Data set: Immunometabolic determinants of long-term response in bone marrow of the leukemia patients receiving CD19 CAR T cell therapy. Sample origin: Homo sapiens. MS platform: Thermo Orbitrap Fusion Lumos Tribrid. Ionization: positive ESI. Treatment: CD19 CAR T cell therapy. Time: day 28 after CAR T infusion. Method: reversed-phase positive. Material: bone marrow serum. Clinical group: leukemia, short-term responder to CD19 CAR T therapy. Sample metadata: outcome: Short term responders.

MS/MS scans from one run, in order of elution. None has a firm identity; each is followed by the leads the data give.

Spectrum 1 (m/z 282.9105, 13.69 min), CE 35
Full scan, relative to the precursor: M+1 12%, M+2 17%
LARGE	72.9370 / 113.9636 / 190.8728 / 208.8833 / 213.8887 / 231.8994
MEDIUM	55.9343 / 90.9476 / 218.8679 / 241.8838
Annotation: Likely inorganic or metal-containing ion.

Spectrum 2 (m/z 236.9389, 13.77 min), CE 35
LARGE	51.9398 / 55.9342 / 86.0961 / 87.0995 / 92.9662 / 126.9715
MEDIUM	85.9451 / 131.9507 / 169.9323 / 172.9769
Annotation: Likely inorganic or metal-containing ion.

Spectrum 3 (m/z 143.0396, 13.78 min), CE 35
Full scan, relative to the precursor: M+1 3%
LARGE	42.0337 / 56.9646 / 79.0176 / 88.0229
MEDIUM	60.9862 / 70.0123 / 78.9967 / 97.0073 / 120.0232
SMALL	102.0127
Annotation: Small ions: 42.0337 C2H4N+.
